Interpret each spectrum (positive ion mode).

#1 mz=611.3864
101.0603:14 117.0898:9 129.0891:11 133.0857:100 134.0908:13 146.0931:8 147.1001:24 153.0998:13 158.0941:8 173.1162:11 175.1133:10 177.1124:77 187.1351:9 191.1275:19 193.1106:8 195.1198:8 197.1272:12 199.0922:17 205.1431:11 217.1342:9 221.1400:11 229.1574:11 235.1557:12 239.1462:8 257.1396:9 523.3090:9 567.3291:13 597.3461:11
Small ions: 133.0857 C6H13O3+, 101.0603 C5H9O2+. Often a marker: 133.0857 (polyethylene glycol unit); isomers are possible. No formula scored well. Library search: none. RT 6.8 min.

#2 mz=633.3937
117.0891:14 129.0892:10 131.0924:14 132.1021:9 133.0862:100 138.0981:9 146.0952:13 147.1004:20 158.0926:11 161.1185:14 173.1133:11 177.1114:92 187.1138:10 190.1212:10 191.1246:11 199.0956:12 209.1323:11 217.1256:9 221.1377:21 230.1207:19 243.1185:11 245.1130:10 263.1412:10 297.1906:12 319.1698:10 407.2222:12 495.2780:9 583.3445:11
Small ions: 158.0926 C6H12N3O2+, 133.0862 C6H13O3+, 132.1021 C6H14NO2+. Often a marker: 133.0862 (polyethylene glycol unit); isomers are possible. No formula scored well. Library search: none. RT 6.8 min.

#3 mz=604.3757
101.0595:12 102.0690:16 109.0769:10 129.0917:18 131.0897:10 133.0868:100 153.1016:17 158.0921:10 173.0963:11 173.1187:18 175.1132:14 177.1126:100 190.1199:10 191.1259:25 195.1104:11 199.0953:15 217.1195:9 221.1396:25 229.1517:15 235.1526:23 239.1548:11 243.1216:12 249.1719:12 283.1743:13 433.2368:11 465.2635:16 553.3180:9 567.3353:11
Small ions: 158.0921 C6H12N3O2+, 101.0595 C5H9O2+. No formula scored well. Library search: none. RT 6.8 min.

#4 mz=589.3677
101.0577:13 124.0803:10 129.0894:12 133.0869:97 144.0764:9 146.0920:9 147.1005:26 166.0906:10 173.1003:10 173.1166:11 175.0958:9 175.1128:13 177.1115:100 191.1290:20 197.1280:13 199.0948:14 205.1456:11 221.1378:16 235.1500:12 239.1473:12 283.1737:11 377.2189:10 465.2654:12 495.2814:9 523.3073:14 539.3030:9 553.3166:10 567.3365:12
Small ions: 146.0920 C5H12N3O2+, 144.0764 C5H10N3O2+. No formula scored well. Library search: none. RT 6.8 min.

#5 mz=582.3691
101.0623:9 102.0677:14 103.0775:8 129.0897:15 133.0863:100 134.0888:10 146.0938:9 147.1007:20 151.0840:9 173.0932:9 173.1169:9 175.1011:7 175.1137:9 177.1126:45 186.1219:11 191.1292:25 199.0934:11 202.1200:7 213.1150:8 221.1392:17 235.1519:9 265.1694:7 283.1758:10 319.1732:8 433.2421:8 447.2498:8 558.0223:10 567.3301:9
Small ions: 133.0863 C6H13O3+. Often a marker: 133.0863 (polyethylene glycol unit); isomers are possible. No formula scored well. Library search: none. RT 6.8 min.

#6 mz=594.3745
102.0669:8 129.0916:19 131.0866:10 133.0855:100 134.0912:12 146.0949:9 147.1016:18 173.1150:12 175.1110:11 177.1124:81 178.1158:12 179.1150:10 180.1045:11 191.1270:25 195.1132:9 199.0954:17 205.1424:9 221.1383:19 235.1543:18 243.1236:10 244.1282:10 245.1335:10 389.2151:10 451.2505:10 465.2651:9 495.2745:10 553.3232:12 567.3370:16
Small ions: 147.1016 C7H15O3+, 133.0855 C6H13O3+, 129.0916 C7H13O2+. Often a marker: 133.0855 (polyethylene glycol unit); isomers are possible. No formula scored well. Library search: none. RT 6.8 min.

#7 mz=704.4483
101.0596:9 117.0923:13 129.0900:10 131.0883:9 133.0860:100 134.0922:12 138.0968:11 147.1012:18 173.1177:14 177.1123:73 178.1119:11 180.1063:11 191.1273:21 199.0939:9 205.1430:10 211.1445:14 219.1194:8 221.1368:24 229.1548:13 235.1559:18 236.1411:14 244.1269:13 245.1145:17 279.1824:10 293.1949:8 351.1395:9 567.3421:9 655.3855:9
Small ions: 173.1177 C9H17O3+, 133.0860 C6H13O3+, 101.0596 C5H9O2+. Often a marker: 133.0860 (polyethylene glycol unit); isomers are possible. No formula scored well. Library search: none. RT 6.8 min.

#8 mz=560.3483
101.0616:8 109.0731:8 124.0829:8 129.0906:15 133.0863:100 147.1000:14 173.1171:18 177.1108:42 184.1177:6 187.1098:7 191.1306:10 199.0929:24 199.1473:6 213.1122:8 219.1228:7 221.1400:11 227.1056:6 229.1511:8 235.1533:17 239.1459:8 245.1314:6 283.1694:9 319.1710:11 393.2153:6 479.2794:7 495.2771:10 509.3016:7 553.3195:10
Small ions: 173.1171 C9H17O3+, 133.0863 C6H13O3+. Often a marker: 133.0863 (polyethylene glycol unit); isomers are possible. No formula scored well. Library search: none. RT 6.8 min.

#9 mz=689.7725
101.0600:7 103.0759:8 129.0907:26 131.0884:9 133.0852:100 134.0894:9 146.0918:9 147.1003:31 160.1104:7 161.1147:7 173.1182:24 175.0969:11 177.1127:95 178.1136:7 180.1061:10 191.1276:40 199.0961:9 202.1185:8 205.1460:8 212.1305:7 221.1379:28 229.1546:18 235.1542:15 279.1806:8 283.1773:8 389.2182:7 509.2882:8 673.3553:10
Small ions: 146.0918 C5H12N3O2+, 129.0907 C7H13O2+, 103.0759 C5H11O2+, 101.0600 C5H9O2+. No formula scored well. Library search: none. RT 6.8 min.

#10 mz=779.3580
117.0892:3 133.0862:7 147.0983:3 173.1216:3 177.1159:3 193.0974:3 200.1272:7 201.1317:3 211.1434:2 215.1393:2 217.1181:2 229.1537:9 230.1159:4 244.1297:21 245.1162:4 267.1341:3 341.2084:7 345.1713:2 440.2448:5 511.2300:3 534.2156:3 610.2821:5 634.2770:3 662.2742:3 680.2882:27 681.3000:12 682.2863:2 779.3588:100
Tentative composition C37H52N6NaO11+. This ion alone may not settle the call. (p = 0.76). RT 6.9 min.
Fragment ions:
  193.0974 C10H13N2O2+
  200.1272 C10H18NO3+
  211.1434 C11H19N2O2+
  215.1393 C10H19N2O3+
  230.1159 C12H17NNaO2+
  244.1297 C10H18N3O4+
  245.1162 C13H15N3O2+•
  267.1341 C13H19N2O4+
  345.1713 C21H21N4O+
  534.2156 C22H33N5NaO9+
  610.2821 C26H43N4NaO11+•
  634.2770 C34H40N3O9+
  680.2882 C32H43N5NaO10+ loss of C5H9NO
  779.3588 C37H52N6NaO11+ precursor

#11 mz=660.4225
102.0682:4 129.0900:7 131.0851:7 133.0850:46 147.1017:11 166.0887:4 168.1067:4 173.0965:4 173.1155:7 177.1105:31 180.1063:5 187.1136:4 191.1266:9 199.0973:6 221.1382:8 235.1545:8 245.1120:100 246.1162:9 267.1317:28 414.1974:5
Small ions: 147.1017 C7H15O3+, 131.0851 C10H11+. No formula scored well. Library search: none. RT 6.9 min.

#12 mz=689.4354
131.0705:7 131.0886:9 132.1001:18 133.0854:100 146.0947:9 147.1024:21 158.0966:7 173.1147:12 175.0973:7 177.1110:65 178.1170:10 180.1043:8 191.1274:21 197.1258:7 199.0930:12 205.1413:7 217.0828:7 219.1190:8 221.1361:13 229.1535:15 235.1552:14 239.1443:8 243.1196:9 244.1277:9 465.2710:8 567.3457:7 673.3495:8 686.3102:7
Small ions: 158.0966 C11H12N+, 131.0705 C6H11O3+. No formula scored well. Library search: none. RT 6.9 min.

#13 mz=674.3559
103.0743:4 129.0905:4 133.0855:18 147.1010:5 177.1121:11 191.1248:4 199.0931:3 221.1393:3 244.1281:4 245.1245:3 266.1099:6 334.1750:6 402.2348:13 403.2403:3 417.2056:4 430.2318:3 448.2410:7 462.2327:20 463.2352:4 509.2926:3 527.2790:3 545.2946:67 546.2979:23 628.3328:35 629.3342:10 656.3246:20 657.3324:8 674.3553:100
Likely formula C31H50N6O9 ([M+Na]+, ion C31H50N6NaO9+). What was isolated is the M+1 isotope of that ion. (p = 0.71). RT 6.9 min.

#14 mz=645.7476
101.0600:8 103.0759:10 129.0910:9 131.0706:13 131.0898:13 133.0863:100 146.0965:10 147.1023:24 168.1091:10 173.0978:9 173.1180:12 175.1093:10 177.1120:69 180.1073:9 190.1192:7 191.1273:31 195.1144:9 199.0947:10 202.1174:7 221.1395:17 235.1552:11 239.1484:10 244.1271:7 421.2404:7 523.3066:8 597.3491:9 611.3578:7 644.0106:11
Small ions: 146.0965 C10H12N+, 133.0863 C6H13O3+, 131.0706 C6H11O3+, 129.0910 C7H13O2+, 103.0759 C5H11O2+, 101.0600 C5H9O2+. Often a marker: 133.0863 (polyethylene glycol unit); isomers are possible. No formula scored well. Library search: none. RT 6.9 min.

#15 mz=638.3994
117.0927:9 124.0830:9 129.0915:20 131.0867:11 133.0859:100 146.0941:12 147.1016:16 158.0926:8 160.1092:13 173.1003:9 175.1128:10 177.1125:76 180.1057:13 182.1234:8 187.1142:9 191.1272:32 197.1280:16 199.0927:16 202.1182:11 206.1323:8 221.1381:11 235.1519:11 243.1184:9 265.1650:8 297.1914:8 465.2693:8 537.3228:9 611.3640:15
Small ions: 158.0926 C6H12N3O2+, 147.1016 C7H15O3+, 133.0859 C6H13O3+, 129.0915 C7H13O2+. Often a marker: 133.0859 (polyethylene glycol unit); isomers are possible. No formula scored well. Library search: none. RT 6.9 min.

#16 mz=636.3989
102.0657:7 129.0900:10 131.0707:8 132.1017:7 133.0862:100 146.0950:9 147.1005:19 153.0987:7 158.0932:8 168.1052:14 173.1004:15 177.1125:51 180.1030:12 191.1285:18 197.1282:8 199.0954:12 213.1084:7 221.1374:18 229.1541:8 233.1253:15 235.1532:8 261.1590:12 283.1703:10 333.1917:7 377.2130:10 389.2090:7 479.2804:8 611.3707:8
Small ions: 133.0862 C6H13O3+, 132.1017 C6H14NO2+, 131.0707 C6H11O3+, 102.0657 C3H8N3O+. Often a marker: 133.0862 (polyethylene glycol unit); isomers are possible. No formula scored well. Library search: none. RT 6.9 min.

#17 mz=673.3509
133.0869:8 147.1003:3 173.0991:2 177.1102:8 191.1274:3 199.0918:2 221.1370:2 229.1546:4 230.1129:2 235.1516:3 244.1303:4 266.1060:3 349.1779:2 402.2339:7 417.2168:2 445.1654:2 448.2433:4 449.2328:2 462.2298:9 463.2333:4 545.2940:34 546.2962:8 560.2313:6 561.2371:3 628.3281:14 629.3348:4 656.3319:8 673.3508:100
Likely formula C31H50N6O9 ([M+Na]+, ion C31H50N6NaO9+). (p = 0.74). RT 6.9 min.
Fragment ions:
  229.1546 C11H21N2O3+
  230.1129 C9H16N3O4+
  235.1516 C7H19N6O3+
  244.1303 C13H19NNaO2+
  445.1654 C14H26N6NaO9+
  560.2313 C24H35N5NaO9+
  673.3508 C31H50N6NaO9+ precursor

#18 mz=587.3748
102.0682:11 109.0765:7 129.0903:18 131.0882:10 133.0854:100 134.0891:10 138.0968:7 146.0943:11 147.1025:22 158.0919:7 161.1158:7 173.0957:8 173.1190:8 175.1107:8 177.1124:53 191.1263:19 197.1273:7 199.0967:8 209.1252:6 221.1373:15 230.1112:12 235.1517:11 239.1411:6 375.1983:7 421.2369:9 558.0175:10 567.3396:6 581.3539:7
Small ions: 158.0919 C6H12N3O2+, 109.0765 C6H9N2+. No formula scored well. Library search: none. RT 6.9 min.

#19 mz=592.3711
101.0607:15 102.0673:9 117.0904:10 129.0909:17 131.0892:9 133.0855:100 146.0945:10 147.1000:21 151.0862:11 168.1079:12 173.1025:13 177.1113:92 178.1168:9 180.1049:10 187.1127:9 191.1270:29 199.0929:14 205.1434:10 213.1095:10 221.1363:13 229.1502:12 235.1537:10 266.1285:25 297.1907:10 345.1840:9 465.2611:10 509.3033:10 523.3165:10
Small ions: 133.0855 C6H13O3+, 129.0909 C7H13O2+. Often a marker: 133.0855 (polyethylene glycol unit); isomers are possible. No formula scored well. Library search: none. RT 6.9 min.

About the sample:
Organism: Cutibacterium acnes
Mass spectrometer: maXis
Method: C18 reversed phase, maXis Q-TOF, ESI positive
Setting: anaerobic
Strain: KPA171202
Treatment: monoculture
Medium: BHI with XAD16
Material: culture XAD16 extract
Extract: methanol-water (4:1)
Project: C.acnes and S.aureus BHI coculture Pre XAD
